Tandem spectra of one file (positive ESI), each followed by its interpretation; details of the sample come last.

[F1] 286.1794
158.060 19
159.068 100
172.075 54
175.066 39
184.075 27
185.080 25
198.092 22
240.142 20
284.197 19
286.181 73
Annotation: Tentatively 1-hydroxy-2-(non-1-en-1-yl)quinolin-4-one, CCCCCCCC=Cc1cc(=O)c2ccccc2n1O (C18H23NO2, [M+H]+). (p = 0.56). tR 265 s.
Annotated peaks: 158.060 C10H8NO+; 172.075 C11H10NO+; 184.075 C12H10NO+; 198.092 C13H12NO+ (C5H12O lost); 286.181 C18H24NO2+ precursor
Possible structures for C18H23NO2 [M+H]+ (probability): 0.56 1-hydroxy-2-(non-1-en-1-yl)quinolin-4-one, CCCCCCCC=Cc1cc(=O)c2ccccc2n1O; 0.15 CCCCCC=CCc1c(C)c(O)c2ccccc2[n+]1[O-]; 0.29 none of these

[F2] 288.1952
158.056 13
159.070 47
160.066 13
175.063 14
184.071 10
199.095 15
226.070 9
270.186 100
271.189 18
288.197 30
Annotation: Ion formula probably C18H26NO2+. (p = 0.56). tR 236 s.
Annotated peaks: 270.186 C18H24NO+ (H2O lost); 288.197 C18H26NO2+ precursor
Possible structures for C18H25NO2 [M+H]+ (probability): 0.05 2-nonyl-3-hydroxy-4-quinolone, CCCCCCCCCc1[nH]c2ccccc2c(=O)c1O; 0.05 3-[(4S,5R)-4-ethyl-5-hydroxy-3-methylhexyl]isoquinolin-7-ol, CCC(C(C)O)C(C)CCc1cc2ccc(O)cc2cn1; 0.90 none of these

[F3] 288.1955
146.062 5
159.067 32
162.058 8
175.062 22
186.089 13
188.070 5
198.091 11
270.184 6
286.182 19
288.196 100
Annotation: The ion is C18H26NO2+. tR 275 s.

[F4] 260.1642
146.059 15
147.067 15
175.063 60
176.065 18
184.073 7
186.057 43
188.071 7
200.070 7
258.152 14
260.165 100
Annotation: Ion C16H22NO2+, likely [M+H]+ of C16H21NO2; structure open. (p = 0.76). tR 267 s.
Annotated peaks: 146.059 C9H8NO+; 188.071 C11H10NO2+ (C5H12 lost); 260.165 C16H22NO2+ precursor
Possible structures for C16H21NO2 [M+H]+ (probability): 0.37 2-heptyl-3-hydroxy-4(1H)-Quinolone, CCCCCCCc1nc2ccccc2c(O)c1O; 0.63 none of these

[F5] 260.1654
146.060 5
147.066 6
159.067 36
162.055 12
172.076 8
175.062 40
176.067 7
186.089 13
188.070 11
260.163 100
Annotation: Probably not a sample metabolite as such: calcium adduct ion, CaC15H26N+. (p = 0.70). tR 246 s.

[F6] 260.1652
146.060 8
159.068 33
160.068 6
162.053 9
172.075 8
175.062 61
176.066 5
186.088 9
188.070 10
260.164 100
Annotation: Probably not a sample metabolite as such: calcium adduct ion, CaC15H26N+. (p = 0.70). tR 248 s.

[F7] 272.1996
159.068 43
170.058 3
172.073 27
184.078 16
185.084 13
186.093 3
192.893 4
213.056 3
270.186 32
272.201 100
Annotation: The ion is C18H26NO+. A better scan would help confirm this. tR 246 s.

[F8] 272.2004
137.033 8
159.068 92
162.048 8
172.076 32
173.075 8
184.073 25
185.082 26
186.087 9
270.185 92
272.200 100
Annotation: Tentatively 2-Nonylquinolin-4(1h)-One, CCCCCCCCCc1cc(=O)c2ccccc2[nH]1 (C18H25NO, [M+H]+). tR 234 s.

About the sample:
Source: Pseudomonas aeruginosa
Acquired on: microTOF LC
Extract: ethyl acetate/methanol
Genotype: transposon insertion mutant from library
Strain: PA14
Data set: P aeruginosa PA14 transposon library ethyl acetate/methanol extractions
Keywords: proteomics
